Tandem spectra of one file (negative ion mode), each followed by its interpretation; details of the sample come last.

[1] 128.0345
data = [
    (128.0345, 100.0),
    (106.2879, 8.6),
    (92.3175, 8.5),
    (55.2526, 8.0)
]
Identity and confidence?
Composition C5H6NO3-; not identified further. A better scan would help confirm this. tR 193 s. CE 57.

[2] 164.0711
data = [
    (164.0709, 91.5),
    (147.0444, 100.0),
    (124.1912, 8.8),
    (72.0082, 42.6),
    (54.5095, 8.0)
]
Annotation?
Best structure, with high confidence: Phenylalanine, NC(Cc1ccccc1)C(=O)O (C9H11NO2, [M-H]-). Class: Carboxylic acids and derivatives. tR 193 s. CE 57.
Structure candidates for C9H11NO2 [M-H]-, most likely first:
Phenylalanine, NC(Cc1ccccc1)C(=O)O: 0.97
not listed: 0.03
Annotated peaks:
164.0709 precursor
147.0444 C9H7O2-
72.0082 C2H2NO2-

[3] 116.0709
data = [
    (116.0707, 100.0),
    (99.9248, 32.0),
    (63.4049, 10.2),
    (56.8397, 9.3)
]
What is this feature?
Composition C5H10NO2-; not identified further. A better scan would help confirm this. tR 194 s. CE 57.

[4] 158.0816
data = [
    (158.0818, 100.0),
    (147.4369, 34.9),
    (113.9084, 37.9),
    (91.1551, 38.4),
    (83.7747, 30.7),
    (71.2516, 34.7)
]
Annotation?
Ion formula probably C7H12NO3-. A better scan would help confirm this. Some main peaks are unassigned, so the spectrum may be mixed. tR 194 s. CE 57.

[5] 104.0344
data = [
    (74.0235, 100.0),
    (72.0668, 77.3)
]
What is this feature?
Likely SERINE, NC(CO)C(=O)O (C3H7NO3, [M-H]-). Class: Carboxylic acids and derivatives. A better scan would help confirm this. tR 194 s. CE 57.
Structure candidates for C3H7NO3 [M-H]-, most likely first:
SERINE, NC(CO)C(=O)O: 0.86
not listed: 0.14
Annotated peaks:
74.0235 C2H4NO2- glycinate

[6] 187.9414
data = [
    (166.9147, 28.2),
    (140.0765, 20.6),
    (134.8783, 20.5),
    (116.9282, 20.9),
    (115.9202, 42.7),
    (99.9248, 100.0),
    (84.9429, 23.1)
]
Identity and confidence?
Likely inorganic or metal-containing ion. A better scan would help confirm this. tR 195 s. CE 57.

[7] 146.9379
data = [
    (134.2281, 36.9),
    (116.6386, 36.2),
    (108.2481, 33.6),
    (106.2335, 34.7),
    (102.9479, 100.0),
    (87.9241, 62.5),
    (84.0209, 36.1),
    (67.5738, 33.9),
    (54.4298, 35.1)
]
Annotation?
Likely iron adduct ion: FeC2H3O4-. A better scan would help confirm this. tR 195 s. CE 57.

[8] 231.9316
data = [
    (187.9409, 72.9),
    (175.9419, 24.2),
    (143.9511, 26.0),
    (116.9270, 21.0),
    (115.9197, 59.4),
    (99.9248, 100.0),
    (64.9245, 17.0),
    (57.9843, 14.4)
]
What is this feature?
Likely inorganic or metal-containing ion. tR 196 s. CE 57.

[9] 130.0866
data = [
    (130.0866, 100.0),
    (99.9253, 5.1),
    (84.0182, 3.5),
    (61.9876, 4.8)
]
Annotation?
Ion formula probably C6H12NO2-. tR 197 s. CE 57.

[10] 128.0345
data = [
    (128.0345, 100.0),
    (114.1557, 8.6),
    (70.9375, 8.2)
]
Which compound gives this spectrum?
Composition C5H6NO3-; not identified further. A better scan would help confirm this. tR 197 s. CE 57.

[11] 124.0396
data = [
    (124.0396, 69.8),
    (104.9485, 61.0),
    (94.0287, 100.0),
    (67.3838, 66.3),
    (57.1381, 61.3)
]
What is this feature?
Composition C6H6NO2-; not identified further. A better scan would help confirm this. Some main peaks are unassigned, so the spectrum may be mixed. tR 197 s. CE 57.

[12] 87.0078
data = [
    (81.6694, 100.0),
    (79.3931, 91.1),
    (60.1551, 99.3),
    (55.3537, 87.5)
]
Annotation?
Ion formula probably C3H3O3-. This ion alone may not settle the call. Some main peaks are unassigned, so the spectrum may be mixed. tR 198 s. CE 57.

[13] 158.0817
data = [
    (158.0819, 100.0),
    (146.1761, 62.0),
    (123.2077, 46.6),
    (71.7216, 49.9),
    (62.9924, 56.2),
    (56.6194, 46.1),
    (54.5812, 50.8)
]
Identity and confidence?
Ion formula probably C7H12NO3-. A better scan would help confirm this. Some main peaks are unassigned, so the spectrum may be mixed. tR 199 s. CE 57.

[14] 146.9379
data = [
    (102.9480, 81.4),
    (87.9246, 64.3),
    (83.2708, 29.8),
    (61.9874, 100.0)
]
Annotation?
Likely inorganic or metal-containing ion. tR 200 s. CE 57.

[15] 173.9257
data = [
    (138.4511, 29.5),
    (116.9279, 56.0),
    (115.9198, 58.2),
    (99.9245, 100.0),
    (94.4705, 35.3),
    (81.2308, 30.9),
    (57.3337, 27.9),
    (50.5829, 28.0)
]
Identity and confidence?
Likely metal adduct ion. tR 201 s. CE 57.

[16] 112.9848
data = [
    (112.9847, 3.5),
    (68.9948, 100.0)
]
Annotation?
Likely Trifluoroacetic acid, O=C(O)C(F)(F)F (C2HF3O2, [M-H]-). Class: Carboxylic acids and derivatives. A better scan would help confirm this. tR 201 s. CE 57.
Structure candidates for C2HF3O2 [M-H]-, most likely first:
Trifluoroacetic acid, O=C(O)C(F)(F)F: 0.77
not listed: 0.23
Annotated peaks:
112.9847 precursor
68.9948 CF3-

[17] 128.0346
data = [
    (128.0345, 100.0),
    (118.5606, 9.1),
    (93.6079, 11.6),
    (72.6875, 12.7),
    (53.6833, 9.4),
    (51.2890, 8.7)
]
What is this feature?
Composition C5H6NO3-; not identified further. A better scan would help confirm this. tR 201 s. CE 57.

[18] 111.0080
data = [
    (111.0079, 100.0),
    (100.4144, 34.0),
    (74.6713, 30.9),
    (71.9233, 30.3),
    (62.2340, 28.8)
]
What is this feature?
Composition C5H3O3-; not identified further. A better scan would help confirm this. Some main peaks are unassigned, so the spectrum may be mixed. tR 202 s. CE 57.

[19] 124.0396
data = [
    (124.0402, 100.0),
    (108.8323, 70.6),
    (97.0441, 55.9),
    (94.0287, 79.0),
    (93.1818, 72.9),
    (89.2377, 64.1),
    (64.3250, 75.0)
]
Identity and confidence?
Composition C6H6NO2-; not identified further. A better scan would help confirm this. Some main peaks are unassigned, so the spectrum may be mixed. tR 202 s. CE 57.

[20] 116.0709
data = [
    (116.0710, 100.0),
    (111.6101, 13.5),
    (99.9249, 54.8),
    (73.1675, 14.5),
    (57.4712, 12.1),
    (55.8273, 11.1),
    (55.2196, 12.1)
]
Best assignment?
Composition C5H10NO2-; not identified further. A better scan would help confirm this. tR 202 s. CE 57.

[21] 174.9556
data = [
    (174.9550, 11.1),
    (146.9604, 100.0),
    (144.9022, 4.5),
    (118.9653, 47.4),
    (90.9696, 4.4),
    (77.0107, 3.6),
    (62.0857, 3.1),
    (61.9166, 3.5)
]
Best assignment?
Likely calcium adduct ion: CaC3H3O6-. tR 203 s. CE 57.

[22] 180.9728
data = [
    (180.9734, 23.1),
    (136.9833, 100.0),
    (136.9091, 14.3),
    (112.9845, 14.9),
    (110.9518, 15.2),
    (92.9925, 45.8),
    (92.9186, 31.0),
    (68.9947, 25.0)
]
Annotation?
Likely inorganic or metal-containing ion. tR 203 s. CE 57.

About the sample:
MS platform: Thermo Q Exactive HF hybrid Orbitrap
Dose: 20 µM
Material: bacterial growth medium
Medium: Brain Heart Infusion
Run type: medium control
This injection: factor: Bicalutamide; chromatography: HILIC; ACQUITY UPLC BEH Amide (150 x 2.1mm,1.7um)
Title: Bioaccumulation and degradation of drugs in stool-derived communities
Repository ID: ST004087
